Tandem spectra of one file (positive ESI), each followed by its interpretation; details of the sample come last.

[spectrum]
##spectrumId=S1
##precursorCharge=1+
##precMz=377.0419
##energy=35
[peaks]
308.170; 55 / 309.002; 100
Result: Likely inorganic or metal-containing ion. A better scan would help confirm this. Estimated probability 0.78. RT 56.4 min.

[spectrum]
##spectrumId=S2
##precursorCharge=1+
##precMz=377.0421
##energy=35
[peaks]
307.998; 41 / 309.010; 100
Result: Likely inorganic or metal-containing ion. A better scan would help confirm this. Estimated probability 0.78. RT 56.4 min.

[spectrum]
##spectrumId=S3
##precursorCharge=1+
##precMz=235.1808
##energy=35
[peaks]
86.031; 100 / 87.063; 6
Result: Best ion formula, uncertain: C14H23N2O+. Some main peaks are unassigned, so the spectrum may be mixed. RT 56.5 min.

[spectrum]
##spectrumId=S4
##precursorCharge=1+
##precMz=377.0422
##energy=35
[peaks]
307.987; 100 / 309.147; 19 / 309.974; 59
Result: Likely inorganic or metal-containing ion. A better scan would help confirm this. Estimated probability 0.78. RT 56.5 min.

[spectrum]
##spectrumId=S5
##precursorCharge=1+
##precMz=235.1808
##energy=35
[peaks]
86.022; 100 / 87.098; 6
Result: Best ion formula, uncertain: C14H23N2O+. Some main peaks are unassigned, so the spectrum may be mixed. RT 56.5 min.

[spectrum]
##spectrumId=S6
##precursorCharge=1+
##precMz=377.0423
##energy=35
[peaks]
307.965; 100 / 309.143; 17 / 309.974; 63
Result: Likely inorganic or metal-containing ion. A better scan would help confirm this. Estimated probability 0.78. RT 56.5 min.

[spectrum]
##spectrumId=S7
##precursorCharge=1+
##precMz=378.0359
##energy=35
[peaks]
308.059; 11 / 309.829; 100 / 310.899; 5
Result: Likely inorganic or metal-containing ion. A better scan would help confirm this. Estimated probability 0.78. RT 56.5 min.

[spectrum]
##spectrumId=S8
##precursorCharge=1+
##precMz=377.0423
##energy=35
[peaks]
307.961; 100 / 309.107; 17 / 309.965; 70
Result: Likely inorganic or metal-containing ion. Estimated probability 0.80. RT 56.5 min.

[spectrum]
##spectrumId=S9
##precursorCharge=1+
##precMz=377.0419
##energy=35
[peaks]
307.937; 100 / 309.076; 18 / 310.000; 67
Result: Likely inorganic or metal-containing ion. A better scan would help confirm this. Estimated probability 0.78. RT 56.6 min.

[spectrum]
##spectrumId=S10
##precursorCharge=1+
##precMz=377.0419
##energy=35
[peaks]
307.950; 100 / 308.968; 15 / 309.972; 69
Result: Likely inorganic or metal-containing ion. Estimated probability 0.80. RT 56.6 min.

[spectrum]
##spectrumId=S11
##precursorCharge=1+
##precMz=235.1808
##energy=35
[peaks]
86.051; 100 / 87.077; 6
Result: Best ion formula, uncertain: C14H23N2O+. Some main peaks are unassigned, so the spectrum may be mixed. RT 56.6 min.

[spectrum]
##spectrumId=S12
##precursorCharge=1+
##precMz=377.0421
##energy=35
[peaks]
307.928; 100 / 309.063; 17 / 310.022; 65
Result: Likely inorganic or metal-containing ion. A better scan would help confirm this. Estimated probability 0.78. RT 56.6 min.

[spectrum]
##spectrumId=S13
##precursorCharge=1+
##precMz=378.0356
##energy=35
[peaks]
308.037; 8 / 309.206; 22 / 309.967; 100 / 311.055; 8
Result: Likely inorganic or metal-containing ion. A better scan would help confirm this. Estimated probability 0.78. RT 56.6 min.

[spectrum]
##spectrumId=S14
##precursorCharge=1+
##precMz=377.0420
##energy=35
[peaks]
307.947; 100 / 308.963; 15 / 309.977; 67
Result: Likely inorganic or metal-containing ion. Estimated probability 0.80. RT 56.6 min.

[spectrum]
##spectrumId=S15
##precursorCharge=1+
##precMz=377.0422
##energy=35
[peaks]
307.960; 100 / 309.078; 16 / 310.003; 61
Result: Likely inorganic or metal-containing ion. A better scan would help confirm this. Estimated probability 0.78. RT 56.7 min.

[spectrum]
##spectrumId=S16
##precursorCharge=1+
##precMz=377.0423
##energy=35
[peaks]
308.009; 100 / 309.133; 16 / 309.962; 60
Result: Likely inorganic or metal-containing ion. A better scan would help confirm this. Estimated probability 0.78. RT 56.7 min.

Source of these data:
Listed for the study as a whole: Jatropha curcas, blank sample
MS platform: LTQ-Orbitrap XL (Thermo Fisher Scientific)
This injection: tissue: fruit; organism: Jatropha curcas; isolate: KDRI2022_SE15_JC0003; dev stage: stage 3
Project: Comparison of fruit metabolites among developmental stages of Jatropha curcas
